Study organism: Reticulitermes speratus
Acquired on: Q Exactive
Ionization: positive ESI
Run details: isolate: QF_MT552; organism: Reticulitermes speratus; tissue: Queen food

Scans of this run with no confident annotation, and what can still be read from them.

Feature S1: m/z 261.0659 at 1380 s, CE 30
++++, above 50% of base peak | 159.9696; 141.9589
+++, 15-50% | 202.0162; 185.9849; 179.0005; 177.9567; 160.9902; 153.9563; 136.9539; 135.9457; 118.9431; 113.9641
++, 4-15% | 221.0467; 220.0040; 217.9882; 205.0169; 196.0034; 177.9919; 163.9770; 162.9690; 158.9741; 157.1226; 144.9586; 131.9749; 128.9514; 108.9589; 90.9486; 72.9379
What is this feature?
Reads as iron adduct ion (FeC9H19NO4+). Confidence 0.83.

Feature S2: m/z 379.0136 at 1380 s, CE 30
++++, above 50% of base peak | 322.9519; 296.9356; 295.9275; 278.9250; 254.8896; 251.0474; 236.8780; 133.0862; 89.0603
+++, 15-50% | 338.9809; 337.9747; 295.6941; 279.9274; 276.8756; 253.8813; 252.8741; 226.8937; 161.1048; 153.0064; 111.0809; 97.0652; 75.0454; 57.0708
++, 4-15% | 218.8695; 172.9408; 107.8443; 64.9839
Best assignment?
Reads as inorganic or metal-containing ion. Confidence 0.80.

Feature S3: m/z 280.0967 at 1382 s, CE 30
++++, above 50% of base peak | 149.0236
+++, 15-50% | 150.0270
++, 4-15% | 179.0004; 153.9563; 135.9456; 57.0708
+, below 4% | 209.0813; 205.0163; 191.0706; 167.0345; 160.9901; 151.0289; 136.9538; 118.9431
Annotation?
Formula candidates: C17H14NO3+ 0.47. The spectrum may be mixed.

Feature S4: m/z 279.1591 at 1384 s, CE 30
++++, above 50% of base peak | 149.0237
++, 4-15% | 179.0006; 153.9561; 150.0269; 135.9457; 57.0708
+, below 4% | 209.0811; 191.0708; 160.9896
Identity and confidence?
Tentative composition C16H23O4+. The call may need more than this one scan. Confidence 0.83.
Peak assignments: 149.0237 C8H5O3+; 57.0708 C4H9+
Ranked candidates for C16H22O4 [M+H]+: Dibutyl phthalate, CCCCOC(=O)c1ccccc1C(=O)OCCCC (0.30); Diisobutyl phthalate, CC(C)COC(=O)c1ccccc1C(=O)OCC(C)C (0.07); not listed (0.63)

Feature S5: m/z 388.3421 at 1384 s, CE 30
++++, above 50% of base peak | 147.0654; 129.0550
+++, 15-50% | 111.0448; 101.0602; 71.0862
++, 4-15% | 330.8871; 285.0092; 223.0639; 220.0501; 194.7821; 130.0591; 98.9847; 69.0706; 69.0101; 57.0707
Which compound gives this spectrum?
[M+NH4]+ of C22H42O4, probably Di(2-ethylhexyl) adipate, CCCCC(CC)COC(=O)CCCCC(=O)OCC(CC)CCCC. Likely class: Fatty Acyls. Confidence 0.76.
Peak assignments: 147.0654 C6H11O4+; 129.0550 C6H9O3+; 111.0448 C6H7O2+; 101.0602 C5H9O2+; 71.0862 C5H11+; 69.0706 C5H9+; 57.0707 C4H9+ (piece *CCCC)
Ranked candidates for C22H42O4 [M+NH4]+: Di(2-ethylhexyl) adipate, CCCCC(CC)COC(=O)CCCCC(=O)OCC(CC)CCCC (0.76); not listed (0.24)

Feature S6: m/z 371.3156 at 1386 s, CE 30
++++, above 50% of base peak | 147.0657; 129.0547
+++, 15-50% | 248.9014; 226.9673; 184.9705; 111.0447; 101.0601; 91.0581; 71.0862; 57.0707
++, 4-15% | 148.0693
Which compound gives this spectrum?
[M+H]+ of C22H42O4, probably Di(2-ethylhexyl) adipate, CCCCC(CC)COC(=O)CCCCC(=O)OCC(CC)CCCC. Likely class: Fatty Acyls. Confidence 0.86.
Peak assignments: 147.0657 C6H11O4+; 129.0547 C6H9O3+; 111.0447 C6H7O2+; 101.0601 C5H9O2+; 71.0862 C5H11+; 57.0707 C4H9+ (piece *CCCC)
Ranked candidates for C22H42O4 [M+H]+: Di(2-ethylhexyl) adipate, CCCCC(CC)COC(=O)CCCCC(=O)OCC(CC)CCCC (0.86); not listed (0.14)

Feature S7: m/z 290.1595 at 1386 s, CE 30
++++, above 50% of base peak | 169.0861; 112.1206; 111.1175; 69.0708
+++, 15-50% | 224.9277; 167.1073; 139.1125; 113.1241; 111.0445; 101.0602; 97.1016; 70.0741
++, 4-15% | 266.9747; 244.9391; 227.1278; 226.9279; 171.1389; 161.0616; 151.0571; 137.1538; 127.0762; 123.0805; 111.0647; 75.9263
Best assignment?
Tentative composition C13H24NO6+. Confidence 0.64.
Peak assignments: 227.1278 C12H19O4+ (CH5NO2 lost); 171.1389 C10H19O2+; 169.0861 C9H13O3+; 167.1073 C10H15O2+; 139.1125 C9H15O+; 127.0762 C7H11O2+; 123.0805 C8H11O+; 111.1175 C8H15+; 111.0445 C6H7O2+; 101.0602 C5H9O2+; 97.1016 C7H13+; 69.0708 C5H9+

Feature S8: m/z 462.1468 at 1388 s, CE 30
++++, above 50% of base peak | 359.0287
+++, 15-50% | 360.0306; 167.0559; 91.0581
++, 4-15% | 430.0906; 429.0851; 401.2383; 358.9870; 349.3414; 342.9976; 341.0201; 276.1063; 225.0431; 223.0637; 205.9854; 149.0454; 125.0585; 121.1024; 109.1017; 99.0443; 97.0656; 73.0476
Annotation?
Reads as siloxane background ion. Confidence 0.95.

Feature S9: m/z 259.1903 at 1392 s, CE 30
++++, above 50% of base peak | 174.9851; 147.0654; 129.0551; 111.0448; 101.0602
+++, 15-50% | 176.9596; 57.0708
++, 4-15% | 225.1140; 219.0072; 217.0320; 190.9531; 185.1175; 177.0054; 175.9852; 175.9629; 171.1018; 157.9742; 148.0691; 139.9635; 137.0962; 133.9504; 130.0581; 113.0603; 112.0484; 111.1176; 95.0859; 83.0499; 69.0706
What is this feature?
Likely formula C14H26O4 ([M+H]+, ion C14H27O4+). Likely class: Fatty Acyls. Confidence 0.96.
Peak assignments: 185.1175 C10H17O3+ (C4H10O lost); 171.1018 C9H15O3+ (C5H12O lost); 147.0654 C6H11O4+; 137.0962 C9H13O+; 129.0551 C6H9O3+; 113.0603 C6H9O2+; 111.1176 C8H15+; 111.0448 C6H7O2+; 101.0602 C5H9O2+; 95.0859 C7H11+; 83.0499 C5H7O+; 69.0706 C5H9+; 57.0708 C4H9+
Ranked candidates for C14H26O4 [M+H]+: dibutyladipate, CCCCOC(=O)CCCCC(=O)OCCCC (0.30); Diisobutyl adipate, CC(C)COC(=O)CCCCC(=O)OCC(C)C (0.19); not listed (0.51)

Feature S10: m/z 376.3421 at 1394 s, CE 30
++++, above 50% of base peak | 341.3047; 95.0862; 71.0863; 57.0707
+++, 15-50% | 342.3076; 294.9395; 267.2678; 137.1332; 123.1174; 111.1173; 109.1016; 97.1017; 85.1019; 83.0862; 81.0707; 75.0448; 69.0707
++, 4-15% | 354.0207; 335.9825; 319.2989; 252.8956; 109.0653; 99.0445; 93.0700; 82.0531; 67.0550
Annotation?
Composition C21H46NO4+; not identified further. Likely class: Glycerolipids. Confidence 1.00.
Peak assignments: 137.1332 C10H17+; 123.1174 C9H15+; 111.1173 C8H15+; 109.1016 C8H13+; 109.0653 C7H9O+; 99.0445 C5H7O2+; 97.1017 C7H13+; 95.0862 C7H11+; 93.0700 C7H9+; 85.1019 C6H13+; 83.0862 C6H11+; 81.0707 C6H9+; 75.0448 C3H7O2+; 71.0863 C5H11+; 69.0707 C5H9+; 67.0550 C5H7+; 57.0707 C4H9+

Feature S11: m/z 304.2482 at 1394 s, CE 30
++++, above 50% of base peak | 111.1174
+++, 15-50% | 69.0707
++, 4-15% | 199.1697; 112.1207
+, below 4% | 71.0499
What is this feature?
[M+NH4]+ of C16H30O4, probably 2,2,4-Trimethyl-1,3-pentadienol diisobutyrate, CC(C)C(=O)OCC(C)(C)C(OC(=O)C(C)C)C(C)C. Confidence 0.87.
Peak assignments: 199.1697 C12H23O2+; 111.1174 C8H15+; 69.0707 C5H9+
Ranked candidates for C16H30O4 [M+NH4]+: 2,2,4-Trimethyl-1,3-pentadienol diisobutyrate, CC(C)C(=O)OCC(C)(C)C(OC(=O)C(C)C)C(C)C (0.87); (3-butanoyloxy-2,2,4-trimethylpentyl) butanoate, CCCC(=O)OCC(C)(C)C(OC(=O)CCC)C(C)C (0.04); not listed (0.09)

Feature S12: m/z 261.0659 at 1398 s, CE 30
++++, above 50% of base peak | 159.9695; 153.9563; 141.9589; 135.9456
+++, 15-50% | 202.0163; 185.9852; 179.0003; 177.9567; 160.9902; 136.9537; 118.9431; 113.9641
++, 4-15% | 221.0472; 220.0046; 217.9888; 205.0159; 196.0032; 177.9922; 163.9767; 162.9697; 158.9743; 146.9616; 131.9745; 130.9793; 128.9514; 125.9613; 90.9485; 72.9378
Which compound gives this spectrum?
Reads as iron adduct ion (FeC9H19NO4+). Confidence 0.83.

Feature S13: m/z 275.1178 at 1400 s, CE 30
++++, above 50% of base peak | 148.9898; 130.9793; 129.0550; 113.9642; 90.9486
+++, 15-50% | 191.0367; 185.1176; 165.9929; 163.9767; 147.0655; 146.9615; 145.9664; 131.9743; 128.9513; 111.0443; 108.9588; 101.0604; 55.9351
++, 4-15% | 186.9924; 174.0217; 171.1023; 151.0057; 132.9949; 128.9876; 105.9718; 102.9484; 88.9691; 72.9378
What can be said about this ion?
Reads as iron adduct ion (FeC11H25NO3+). Confidence 0.91.

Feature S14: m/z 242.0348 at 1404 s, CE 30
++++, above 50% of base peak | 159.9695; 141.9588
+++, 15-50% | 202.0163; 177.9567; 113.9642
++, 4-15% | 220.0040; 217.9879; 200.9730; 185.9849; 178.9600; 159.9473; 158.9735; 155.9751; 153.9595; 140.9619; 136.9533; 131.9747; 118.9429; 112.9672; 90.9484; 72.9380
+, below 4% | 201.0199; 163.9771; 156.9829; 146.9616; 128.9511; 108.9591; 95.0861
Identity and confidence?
Reads as inorganic or metal-containing ion. Confidence 0.80.

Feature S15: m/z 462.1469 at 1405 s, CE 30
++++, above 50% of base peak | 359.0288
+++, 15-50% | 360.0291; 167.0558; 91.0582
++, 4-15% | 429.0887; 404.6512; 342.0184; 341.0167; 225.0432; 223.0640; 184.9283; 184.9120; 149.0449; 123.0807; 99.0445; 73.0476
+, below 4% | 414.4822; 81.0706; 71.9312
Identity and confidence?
Reads as siloxane background ion. Confidence 0.95.

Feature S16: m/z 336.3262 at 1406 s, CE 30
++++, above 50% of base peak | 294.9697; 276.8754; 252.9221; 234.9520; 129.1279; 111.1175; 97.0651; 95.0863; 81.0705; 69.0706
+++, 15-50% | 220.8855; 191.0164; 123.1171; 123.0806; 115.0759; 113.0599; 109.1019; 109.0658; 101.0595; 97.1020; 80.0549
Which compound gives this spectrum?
Tentative composition C22H42NO+. A better scan would help confirm this. Confidence 0.79. The spectrum may be mixed.
Peak assignments: 129.1279 C8H17O+; 123.1171 C9H15+; 123.0806 C8H11O+; 111.1175 C8H15+; 109.1019 C8H13+; 109.0658 C7H9O+; 97.1020 C7H13+; 97.0651 C6H9O+; 95.0863 C7H11+; 81.0705 C6H9+; 69.0706 C5H9+

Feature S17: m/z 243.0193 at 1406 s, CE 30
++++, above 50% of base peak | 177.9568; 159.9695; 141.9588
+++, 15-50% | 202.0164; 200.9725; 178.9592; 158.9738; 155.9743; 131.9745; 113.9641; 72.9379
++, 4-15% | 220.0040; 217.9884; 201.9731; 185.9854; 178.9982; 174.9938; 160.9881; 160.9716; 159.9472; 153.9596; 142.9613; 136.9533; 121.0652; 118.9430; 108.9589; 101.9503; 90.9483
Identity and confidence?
Reads as inorganic or metal-containing ion. Confidence 0.80.

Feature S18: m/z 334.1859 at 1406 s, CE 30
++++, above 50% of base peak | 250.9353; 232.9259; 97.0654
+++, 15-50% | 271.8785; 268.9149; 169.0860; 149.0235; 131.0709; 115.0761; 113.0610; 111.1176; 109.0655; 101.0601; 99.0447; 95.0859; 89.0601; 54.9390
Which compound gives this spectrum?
Tentative composition C15H28NO7+. The call may need more than this one scan. Confidence 0.82.
Peak assignments: 169.0860 C9H13O3+; 149.0235 C8H5O3+; 131.0709 C6H11O3+; 115.0761 C6H11O2+; 111.1176 C8H15+; 109.0655 C7H9O+; 101.0601 C5H9O2+; 99.0447 C5H7O2+; 97.0654 C6H9O+; 95.0859 C7H11+; 89.0601 C4H9O2+

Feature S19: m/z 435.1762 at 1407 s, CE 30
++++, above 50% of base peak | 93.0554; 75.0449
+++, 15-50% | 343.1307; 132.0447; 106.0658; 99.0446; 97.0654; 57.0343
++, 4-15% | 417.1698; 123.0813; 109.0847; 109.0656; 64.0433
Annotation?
Tentative composition C21H27N2O8+. Confidence 0.63.
Peak assignments: 343.1307 C18H19N2O5+ (C3H8O3 lost); 132.0447 C8H6NO+; 123.0813 C8H11O+; 109.0656 C7H9O+; 106.0658 C7H8N+; 99.0446 C5H7O2+; 97.0654 C6H9O+; 93.0554 C3H9O3+; 75.0449 C3H7O2+; 57.0343 C3H5O+
Ranked candidates for C21H26N2O8 [M+H]+: O=C(Nc1ccc(Cc2ccc(NC(=O)OCC(O)CO)cc2)cc1)OCC(O)CO (in silico) (0.18); not listed (0.82)
